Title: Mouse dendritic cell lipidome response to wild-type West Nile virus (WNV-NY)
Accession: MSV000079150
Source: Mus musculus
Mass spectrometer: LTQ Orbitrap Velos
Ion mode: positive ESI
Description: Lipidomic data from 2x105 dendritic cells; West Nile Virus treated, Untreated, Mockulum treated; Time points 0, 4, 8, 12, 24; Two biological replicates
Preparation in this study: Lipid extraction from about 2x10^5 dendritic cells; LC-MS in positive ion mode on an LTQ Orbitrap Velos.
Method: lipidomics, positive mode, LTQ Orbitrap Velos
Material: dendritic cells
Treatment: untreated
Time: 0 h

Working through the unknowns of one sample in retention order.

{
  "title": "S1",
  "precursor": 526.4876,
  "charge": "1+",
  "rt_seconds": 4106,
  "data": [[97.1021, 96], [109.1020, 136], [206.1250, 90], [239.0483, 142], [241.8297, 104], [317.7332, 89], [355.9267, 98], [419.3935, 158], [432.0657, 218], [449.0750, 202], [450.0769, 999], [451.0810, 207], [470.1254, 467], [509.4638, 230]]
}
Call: Ion formula probably C32H64NO4+. This ion alone may not settle the call.

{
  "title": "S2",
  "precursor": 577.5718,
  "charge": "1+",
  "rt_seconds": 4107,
  "data": [[95.0864, 113, "C7H11+"], [97.1021, 92, "C7H13+"], [109.1021, 95, "C8H13+"], [111.1178, 59, "C8H15+"], [121.1022, 48, "C9H13+"], [123.1179, 56, "C9H15+"], [135.1180, 53, "C10H15+"], [247.2442, 85, "C18H31+"], [265.2549, 117, "C18H33O+"], [282.2817, 278, "C18H36NO+"], [284.2971, 999, "C18H38NO+"], [294.2816, 420, "C19H36NO+"], [311.3084, 113, "C19H39N2O+"], [560.5445, 61, "C37H70NO2+"]]
}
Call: Likely formula C37H72N2O2 ([M+H]+, ion C37H73N2O2+). Likely class: Fatty Acyls. (p = 0.86).
Chance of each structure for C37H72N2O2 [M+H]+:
0.12 CCCCCCCCC=CCCCCCCCC(=O)NCNC(=O)CCCCCCCCCCCCCCCCC (in silico)
0.88 other

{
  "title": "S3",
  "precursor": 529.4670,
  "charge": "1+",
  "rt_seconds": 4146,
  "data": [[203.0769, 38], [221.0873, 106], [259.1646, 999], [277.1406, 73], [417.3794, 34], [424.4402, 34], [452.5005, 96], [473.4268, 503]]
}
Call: Ion formula C35H61O3+; adduct and structure open. A better scan would help confirm this. Much of the strong signal is not assigned to this ion.

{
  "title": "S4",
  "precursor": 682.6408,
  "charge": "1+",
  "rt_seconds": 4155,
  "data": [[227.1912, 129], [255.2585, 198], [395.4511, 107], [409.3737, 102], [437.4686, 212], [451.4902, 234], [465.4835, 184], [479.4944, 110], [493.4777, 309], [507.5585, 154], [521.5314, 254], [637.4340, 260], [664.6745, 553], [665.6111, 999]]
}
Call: Ion formula probably C42H84NO5+.

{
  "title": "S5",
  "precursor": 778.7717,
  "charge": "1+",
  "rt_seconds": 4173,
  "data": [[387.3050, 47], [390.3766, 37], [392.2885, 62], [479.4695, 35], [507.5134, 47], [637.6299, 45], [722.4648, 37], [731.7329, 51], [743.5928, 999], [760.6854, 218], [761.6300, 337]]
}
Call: Ion formula probably C50H100NO4+. A better scan would help confirm this. Much of the strong signal is not assigned to this ion.

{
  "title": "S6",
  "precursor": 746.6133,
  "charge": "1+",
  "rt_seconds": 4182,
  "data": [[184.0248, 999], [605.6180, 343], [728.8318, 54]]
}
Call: Tentative formulas, best first: C42H85NO7P+ (score 0.67, explains 76%). Top candidate: [M+H]+ of C42H84NO7P. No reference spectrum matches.

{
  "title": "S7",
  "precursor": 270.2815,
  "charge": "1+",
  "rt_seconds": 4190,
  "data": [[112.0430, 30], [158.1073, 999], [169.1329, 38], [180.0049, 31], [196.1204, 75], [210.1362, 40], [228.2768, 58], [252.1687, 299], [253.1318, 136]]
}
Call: Ion formula probably C17H36NO+. Much of the strong signal is not assigned to this ion.

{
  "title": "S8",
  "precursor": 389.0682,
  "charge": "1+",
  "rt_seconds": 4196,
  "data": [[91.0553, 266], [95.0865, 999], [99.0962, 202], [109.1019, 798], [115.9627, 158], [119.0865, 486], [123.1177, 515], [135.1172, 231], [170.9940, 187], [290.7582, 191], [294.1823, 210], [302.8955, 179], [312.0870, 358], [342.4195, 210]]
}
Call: Fragments with one fitting formula: 123.1177 C9H15+, 119.0865 C9H11+, 109.1019 C8H13+, 95.0865 C7H11+, 91.0553 C7H7+. No formula scored well. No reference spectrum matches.

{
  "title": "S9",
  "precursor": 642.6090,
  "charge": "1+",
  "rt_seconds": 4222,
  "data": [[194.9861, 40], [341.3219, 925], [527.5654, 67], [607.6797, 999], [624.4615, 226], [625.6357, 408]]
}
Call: Ion formula probably C39H80NO5+. Much of the strong signal is not assigned to this ion.

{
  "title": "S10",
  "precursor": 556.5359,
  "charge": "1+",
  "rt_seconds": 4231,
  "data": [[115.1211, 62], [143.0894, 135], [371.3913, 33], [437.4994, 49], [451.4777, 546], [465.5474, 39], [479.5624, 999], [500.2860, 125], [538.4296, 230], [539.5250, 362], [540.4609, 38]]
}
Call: Ion formula probably C34H70NO4+. Much of the strong signal is not assigned to this ion.

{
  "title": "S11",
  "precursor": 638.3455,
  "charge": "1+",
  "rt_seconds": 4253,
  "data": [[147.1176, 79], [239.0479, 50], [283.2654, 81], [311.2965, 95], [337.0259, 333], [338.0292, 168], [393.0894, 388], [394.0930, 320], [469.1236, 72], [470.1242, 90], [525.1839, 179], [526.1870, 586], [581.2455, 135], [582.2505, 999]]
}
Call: Ion formula probably C33H54NO7P2+. This ion alone may not settle the call. Much of the strong signal is not assigned to this ion.

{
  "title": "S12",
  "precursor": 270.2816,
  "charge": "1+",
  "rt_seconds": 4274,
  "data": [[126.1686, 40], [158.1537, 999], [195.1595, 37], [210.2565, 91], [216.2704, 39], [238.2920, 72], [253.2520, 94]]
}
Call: Ion formula probably C17H36NO+.

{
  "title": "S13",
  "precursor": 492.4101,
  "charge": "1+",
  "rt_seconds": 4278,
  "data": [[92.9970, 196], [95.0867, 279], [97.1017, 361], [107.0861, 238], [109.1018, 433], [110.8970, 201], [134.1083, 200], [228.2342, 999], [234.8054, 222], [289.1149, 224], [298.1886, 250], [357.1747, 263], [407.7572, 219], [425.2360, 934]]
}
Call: Fragments with one fitting formula: 109.1018 C8H13+, 107.0861 C8H11+, 97.1017 C7H13+, 95.0867 C7H11+. No formula scored well. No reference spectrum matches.

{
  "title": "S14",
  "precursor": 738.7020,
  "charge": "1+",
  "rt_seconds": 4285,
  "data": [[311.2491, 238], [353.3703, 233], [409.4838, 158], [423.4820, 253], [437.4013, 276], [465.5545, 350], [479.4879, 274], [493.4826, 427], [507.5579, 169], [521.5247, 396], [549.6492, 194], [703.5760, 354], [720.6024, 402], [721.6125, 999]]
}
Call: Ion formula probably C46H92NO5+. A better scan would help confirm this. Much of the strong signal is not assigned to this ion.

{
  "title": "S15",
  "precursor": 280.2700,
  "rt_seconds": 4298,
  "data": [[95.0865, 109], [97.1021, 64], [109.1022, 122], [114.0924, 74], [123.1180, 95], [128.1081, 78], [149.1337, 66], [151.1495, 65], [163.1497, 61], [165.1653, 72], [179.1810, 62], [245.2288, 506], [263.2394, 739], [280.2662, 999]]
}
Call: No formula scored well. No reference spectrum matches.

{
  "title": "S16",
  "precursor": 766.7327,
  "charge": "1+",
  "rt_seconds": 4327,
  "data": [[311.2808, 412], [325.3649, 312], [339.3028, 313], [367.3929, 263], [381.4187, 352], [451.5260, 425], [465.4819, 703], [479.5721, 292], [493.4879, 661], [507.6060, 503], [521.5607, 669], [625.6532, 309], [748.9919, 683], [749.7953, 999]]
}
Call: Ion formula probably C48H96NO5+. A better scan would help confirm this.

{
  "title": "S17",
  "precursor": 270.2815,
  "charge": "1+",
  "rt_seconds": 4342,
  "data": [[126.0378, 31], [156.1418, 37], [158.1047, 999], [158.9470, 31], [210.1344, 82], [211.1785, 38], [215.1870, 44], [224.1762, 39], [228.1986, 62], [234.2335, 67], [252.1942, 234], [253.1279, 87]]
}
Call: Ion formula probably C17H36NO+. Much of the strong signal is not assigned to this ion.

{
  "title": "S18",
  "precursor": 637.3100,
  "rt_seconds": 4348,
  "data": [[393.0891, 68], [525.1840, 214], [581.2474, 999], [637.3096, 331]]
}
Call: Neutral losses: C4H8 to 581.2474. Tentative formulas, best first: C33H49O10S+ (score 0.60, explains 100%). Top candidate: [M+H]+ of C33H48O10S. Assuming C33H49O10S+: peaks explained: 581.2474 C29H41O10S+, 525.1840 C25H33O10S+, 393.0891 C15H21O10S+. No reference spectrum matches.

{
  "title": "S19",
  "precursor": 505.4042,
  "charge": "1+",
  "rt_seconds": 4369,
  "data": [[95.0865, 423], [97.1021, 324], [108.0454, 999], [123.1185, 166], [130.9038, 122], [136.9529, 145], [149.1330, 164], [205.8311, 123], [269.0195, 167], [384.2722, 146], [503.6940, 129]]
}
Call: Fragments with one fitting formula: 123.1185 C9H15+, 108.0454 C6H6NO+, 97.1021 C7H13+, 95.0865 C7H11+. Tentative formulas, best first: C30H53N2O4+ (score 0.33, explains 50%). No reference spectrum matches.

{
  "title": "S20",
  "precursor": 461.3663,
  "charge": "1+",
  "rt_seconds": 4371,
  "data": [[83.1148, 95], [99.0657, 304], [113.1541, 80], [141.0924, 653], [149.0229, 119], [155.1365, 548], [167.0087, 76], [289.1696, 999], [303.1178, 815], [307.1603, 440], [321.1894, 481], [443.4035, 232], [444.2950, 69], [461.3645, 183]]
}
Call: Ion formula probably C29H49O4+. A better scan would help confirm this. Much of the strong signal is not assigned to this ion.

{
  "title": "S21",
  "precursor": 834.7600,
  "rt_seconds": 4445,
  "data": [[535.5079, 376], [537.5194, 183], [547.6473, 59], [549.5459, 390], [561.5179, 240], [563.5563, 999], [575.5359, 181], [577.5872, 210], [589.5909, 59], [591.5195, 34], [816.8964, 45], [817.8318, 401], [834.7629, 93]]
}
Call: Ion formula C52H100NO6+; adduct and structure open. A better scan would help confirm this.

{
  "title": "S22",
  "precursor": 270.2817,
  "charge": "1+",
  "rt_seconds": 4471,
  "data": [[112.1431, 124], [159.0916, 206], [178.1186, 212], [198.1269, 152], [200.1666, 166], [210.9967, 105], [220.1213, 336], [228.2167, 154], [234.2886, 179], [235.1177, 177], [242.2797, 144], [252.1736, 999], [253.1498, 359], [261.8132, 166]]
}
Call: Ion formula probably C17H36NO+. Much of the strong signal is not assigned to this ion.

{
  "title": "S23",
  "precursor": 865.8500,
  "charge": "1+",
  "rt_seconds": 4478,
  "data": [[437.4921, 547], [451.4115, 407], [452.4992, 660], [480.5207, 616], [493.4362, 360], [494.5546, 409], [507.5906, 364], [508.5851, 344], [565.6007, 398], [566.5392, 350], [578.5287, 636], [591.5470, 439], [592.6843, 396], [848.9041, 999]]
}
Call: Ion formula probably C55H110NO5+. What was isolated is the M+1 isotope of that ion.

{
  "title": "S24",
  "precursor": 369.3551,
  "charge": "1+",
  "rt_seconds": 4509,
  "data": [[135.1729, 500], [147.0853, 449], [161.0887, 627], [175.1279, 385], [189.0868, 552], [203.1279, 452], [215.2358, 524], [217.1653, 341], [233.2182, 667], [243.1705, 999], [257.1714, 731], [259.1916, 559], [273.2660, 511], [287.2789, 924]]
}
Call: Ion formula C27H45+; adduct and structure open. A better scan would help confirm this. Much of the strong signal is not assigned to this ion.

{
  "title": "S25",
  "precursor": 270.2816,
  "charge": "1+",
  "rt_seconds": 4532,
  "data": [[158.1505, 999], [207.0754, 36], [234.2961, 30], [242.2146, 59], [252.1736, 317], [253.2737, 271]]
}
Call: Ion formula probably C17H36NO+. A better scan would help confirm this. Much of the strong signal is not assigned to this ion.

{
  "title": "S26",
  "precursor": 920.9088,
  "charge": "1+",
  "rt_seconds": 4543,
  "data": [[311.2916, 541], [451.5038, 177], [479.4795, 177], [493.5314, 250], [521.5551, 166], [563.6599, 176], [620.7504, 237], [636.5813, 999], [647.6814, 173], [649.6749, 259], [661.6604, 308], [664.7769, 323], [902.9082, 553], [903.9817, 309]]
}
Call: Ion formula probably C59H118NO5+.

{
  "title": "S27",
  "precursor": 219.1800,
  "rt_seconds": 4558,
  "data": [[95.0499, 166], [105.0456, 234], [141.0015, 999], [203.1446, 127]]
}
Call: No formula scored well. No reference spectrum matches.

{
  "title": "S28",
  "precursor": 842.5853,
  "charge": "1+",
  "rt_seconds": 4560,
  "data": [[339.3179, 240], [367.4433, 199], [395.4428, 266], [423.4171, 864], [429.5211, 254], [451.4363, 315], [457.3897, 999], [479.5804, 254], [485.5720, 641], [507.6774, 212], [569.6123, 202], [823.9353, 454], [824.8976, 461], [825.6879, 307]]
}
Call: Ion formula probably C50H76N5O6+. This ion alone may not settle the call.

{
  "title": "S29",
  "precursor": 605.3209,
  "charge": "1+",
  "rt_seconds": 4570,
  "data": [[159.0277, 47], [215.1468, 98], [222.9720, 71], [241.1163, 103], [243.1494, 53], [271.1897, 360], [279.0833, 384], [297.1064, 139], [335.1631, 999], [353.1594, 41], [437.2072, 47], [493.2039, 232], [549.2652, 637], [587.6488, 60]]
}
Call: Ion formula C33H51O6P2+; adduct and structure open. A better scan would help confirm this.
